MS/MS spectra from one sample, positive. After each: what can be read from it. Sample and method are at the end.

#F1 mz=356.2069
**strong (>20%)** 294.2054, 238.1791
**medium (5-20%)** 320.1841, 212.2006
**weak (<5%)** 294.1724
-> Likely formula C18H29NO6 ([M+H]+, ion C18H30NO6+). Confidence 0.79. RT 61.7 min.
Annotated peaks: 320.1841 = C18H26NO4+ loss of 2 H2O | 294.2054 = C17H28NO3+ loss of CH2O3 | 238.1791 = C14H24NO2+ | 212.2006 = C13H26NO+

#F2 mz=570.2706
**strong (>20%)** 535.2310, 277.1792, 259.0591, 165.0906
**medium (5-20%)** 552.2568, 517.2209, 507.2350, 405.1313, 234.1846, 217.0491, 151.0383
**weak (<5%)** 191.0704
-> Neutral losses: H2O + NH3 to 535.2310. Formula candidates: C31H40NO9+ (score 0.84, explains 92%). Top candidate: [M+H]+ of C31H39NO9. Under C31H40NO9+: peaks explained: 552.2568 C31H38NO8+, 535.2310 C31H35O8+, 517.2209 C31H33O7+, 507.2350 C30H35O7+, 277.1792 C17H25O3+, 259.0591 C14H11O5+, 234.1846 C15H24NO+, 217.0491 C12H9O4+, 191.0704 C11H11O3+, 165.0906 C10H13O2+, 151.0383 C8H7O3+. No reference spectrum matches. RT 61.9 min.

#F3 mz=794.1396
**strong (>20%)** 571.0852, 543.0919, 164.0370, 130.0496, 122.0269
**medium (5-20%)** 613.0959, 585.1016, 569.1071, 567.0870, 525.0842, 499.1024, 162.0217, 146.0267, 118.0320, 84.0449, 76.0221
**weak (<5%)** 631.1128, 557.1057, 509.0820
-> Likely formula C37H31NO17S ([M+H]+, ion C37H32NO17S+). Confidence 0.73. RT 62.0 min.
Annotated peaks: 631.1128 = C29H27O14S+ | 567.0870 = C35H19O6S+ | 164.0370 = C5H10NO3S+ | 162.0217 = C5H8NO3S+ | 146.0267 = C5H8NO2S+ | 130.0496 = C5H8NO3+ | 122.0269 = C3H8NO2S+ | 118.0320 = C4H8NOS+ | 84.0449 = C4H6NO+ | 76.0221 = C2H6NS+

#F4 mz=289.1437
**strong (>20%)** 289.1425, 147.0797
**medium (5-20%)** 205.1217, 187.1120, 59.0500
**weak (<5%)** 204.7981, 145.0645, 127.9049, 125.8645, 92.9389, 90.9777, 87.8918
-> Formula candidates: C17H21O4+ (score 0.79, explains 48%). Top candidate: [M+H]+ of C17H20O4. Under C17H21O4+: fragment formulas: 205.1217 C13H17O2+, 187.1120 C13H15O+, 147.0797 C10H11O+, 145.0645 C10H9O+, 59.0500 C3H7O+. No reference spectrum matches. RT 62.1 min.

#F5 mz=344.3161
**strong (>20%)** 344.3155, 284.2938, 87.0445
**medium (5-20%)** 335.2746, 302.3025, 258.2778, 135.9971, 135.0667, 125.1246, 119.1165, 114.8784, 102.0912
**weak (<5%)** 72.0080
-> Likely formula C20H41NO3 ([M+H]+, ion C20H42NO3+). Confidence 0.87. RT 62.6 min.
Chance of each structure for C20H41NO3 [M+H]+: CCCCCCCCCCCCCCN(CCO)CCOC(C)=O (in silico) (19%) | none of these (81%)
Annotated peaks: 344.3155 = C20H42NO3+ precursor | 284.2938 = C18H38NO+ loss of C2H4O2 | 258.2778 = C16H36NO+ loss of C4H6O2 | 102.0912 = C5H12NO+ | 87.0445 = C4H7O2+ | 72.0080 = C2H2NO2+

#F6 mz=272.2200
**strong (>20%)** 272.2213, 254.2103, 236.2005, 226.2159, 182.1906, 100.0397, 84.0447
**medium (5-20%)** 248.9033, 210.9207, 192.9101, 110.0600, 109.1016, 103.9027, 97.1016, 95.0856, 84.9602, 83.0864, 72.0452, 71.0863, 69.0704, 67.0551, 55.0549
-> Best ion formula, uncertain: C15H30NO3+. Confidence 0.80. RT 62.6 min.
Annotated peaks: 272.2213 = C15H30NO3+ precursor | 254.2103 = C15H28NO2+ loss of H2O | 236.2005 = C15H26NO+ loss of 2 H2O | 226.2159 = C14H28NO+ loss of CH2O2 | 182.1906 = C12H24N+ loss of C3H6O3 | 110.0600 = C6H8NO+ | 109.1016 = C8H13+ | 100.0397 = C4H6NO2+ | 97.1016 = C7H13+ | 95.0856 = C7H11+ | 84.0447 = C4H6NO+ | 72.0452 = C3H6NO+ | 71.0863 = C5H11+ | 69.0704 = C5H9+ | 55.0549 = C4H7+

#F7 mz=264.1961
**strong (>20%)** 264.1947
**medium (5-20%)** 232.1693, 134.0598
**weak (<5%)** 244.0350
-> Likely formula C16H25NO2 ([M+H]+, ion C16H26NO2+). Confidence 0.71. RT 63.1 min.
Annotated peaks: 264.1947 = C16H26NO2+ precursor | 232.1693 = C15H22NO+ loss of CH4O | 134.0598 = C8H8NO+

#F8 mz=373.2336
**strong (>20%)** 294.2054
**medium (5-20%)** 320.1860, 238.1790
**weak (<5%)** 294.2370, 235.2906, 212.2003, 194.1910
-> Best ion formula, uncertain: C18H33N2O6+. Confidence 0.81. RT 63.2 min.
Annotated peaks: 320.1860 = C18H26NO4+ loss of 2 H2O + NH3 | 294.2054 = C17H28NO3+ loss of CH5NO3 | 238.1790 = C14H24NO2+

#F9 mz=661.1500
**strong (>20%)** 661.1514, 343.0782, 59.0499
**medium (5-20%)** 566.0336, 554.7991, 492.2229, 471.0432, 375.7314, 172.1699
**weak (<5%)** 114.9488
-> By mass alone: 172.1699 C10H22NO+, 59.0499 C3H7O+. No formula scored well. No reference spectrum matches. RT 63.5 min.

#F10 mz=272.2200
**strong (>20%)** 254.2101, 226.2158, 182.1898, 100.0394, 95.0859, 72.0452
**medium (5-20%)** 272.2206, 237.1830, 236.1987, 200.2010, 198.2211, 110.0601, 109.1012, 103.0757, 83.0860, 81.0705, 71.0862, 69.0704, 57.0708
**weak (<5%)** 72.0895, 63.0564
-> Best ion formula, uncertain: C15H30NO3+. Confidence 0.80. RT 63.5 min.
Annotated peaks: 272.2206 = C15H30NO3+ precursor | 254.2101 = C15H28NO2+ loss of H2O | 226.2158 = C14H28NO+ loss of CH2O2 | 200.2010 = C12H26NO+ loss of C3H4O2 | 198.2211 = C13H28N+ loss of C2H2O3 | 182.1898 = C12H24N+ loss of C3H6O3 | 110.0601 = C6H8NO+ | 109.1012 = C8H13+ | 103.0757 = C5H11O2+ | 100.0394 = C4H6NO2+ | 95.0859 = C7H11+ | 83.0860 = C6H11+ | 81.0705 = C6H9+ | 72.0452 = C3H6NO+ | 71.0862 = C5H11+ | 69.0704 = C5H9+

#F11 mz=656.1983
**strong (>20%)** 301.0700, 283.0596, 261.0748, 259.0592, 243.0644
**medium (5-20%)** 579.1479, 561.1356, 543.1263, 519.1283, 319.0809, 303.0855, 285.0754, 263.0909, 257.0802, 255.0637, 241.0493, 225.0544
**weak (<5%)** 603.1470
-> Best ion formula, uncertain: C32H34NO14+. Confidence 0.51. RT 63.6 min.
Annotated peaks: 579.1479 = C30H27O12+ loss of C2H7NO2 | 561.1356 = C30H25O11+ loss of C2H9NO3 | 543.1263 = C30H23O10+ | 519.1283 = C28H23O10+ | 319.0809 = C16H15O7+ | 303.0855 = C16H15O6+ | 301.0700 = C16H13O6+ | 285.0754 = C16H13O5+ | 283.0596 = C16H11O5+ | 263.0909 = C14H15O5+ | 261.0748 = C14H13O5+ | 259.0592 = C14H11O5+ | 257.0802 = C15H13O4+ | 255.0637 = C15H11O4+ | 243.0644 = C14H11O4+ | 241.0493 = C14H9O4+ | 225.0544 = C14H9O3+

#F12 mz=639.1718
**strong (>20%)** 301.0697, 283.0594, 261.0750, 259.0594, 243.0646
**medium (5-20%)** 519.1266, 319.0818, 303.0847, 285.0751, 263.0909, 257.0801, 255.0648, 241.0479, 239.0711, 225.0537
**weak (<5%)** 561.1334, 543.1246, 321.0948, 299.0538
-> Formula candidates: C32H31O14+ (score 0.67, explains 97%). Top candidate: [M+H]+ of C32H30O14. Under C32H31O14+: main product ions: 543.1246 C30H23O10+, 519.1266 C28H23O10+, 319.0818 C16H15O7+, 303.0847 C16H15O6+, 301.0697 C16H13O6+, 299.0538 C16H11O6+, 285.0751 C16H13O5+, 283.0594 C16H11O5+, 263.0909 C14H15O5+, 261.0750 C14H13O5+, 259.0594 C14H11O5+, 257.0801 C15H13O4+, 255.0648 C15H11O4+, 243.0646 C14H11O4+, 241.0479 C14H9O4+, 239.0711 C15H11O3+, 225.0537 C14H9O3+. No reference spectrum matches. RT 63.6 min.

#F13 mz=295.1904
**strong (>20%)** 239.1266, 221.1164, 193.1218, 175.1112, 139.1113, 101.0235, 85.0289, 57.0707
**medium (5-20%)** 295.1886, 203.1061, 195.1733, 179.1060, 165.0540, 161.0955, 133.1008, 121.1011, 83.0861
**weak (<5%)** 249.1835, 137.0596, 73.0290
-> Likely formula C17H26O4 ([M+H]+, ion C17H27O4+). Confidence 0.88. RT 63.6 min.
Annotated peaks: 295.1886 = C17H27O4+ precursor | 249.1835 = C16H25O2+ loss of CH2O2 | 239.1266 = C13H19O4+ loss of C4H8 | 221.1164 = C13H17O3+ loss of C4H10O | 195.1733 = C13H23O+ | 193.1218 = C12H17O2+ | 179.1060 = C11H15O2+ | 175.1112 = C12H15O+ | 165.0540 = C9H9O3+ | 161.0955 = C11H13O+ | 139.1113 = C9H15O+ | 133.1008 = C10H13+ | 121.1011 = C9H13+ | 101.0235 = C4H5O3+ | 85.0289 = C4H5O2+ | 83.0861 = C6H11+ | 73.0290 = C3H5O2+ | 57.0707 = C4H9+

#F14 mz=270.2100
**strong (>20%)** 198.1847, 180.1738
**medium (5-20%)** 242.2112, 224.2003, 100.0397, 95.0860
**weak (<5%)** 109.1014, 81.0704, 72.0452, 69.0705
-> No formula scored well. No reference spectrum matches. RT 63.7 min.

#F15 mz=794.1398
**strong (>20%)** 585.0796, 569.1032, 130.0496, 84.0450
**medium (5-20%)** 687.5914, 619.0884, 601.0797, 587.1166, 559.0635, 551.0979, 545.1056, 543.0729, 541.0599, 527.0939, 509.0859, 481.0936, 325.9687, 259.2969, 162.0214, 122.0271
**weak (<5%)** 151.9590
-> By mass alone: 130.0496 C5H8NO3+, 84.0450 C4H6NO+. No formula scored well. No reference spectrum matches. RT 63.8 min.

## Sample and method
Organism or sample type: Streptomyces coelicolor
MS platform: Diones UltiMate 3000
Preparation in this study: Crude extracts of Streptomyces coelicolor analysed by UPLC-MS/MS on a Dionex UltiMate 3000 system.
Title: Streptomyces data August 2019
Repository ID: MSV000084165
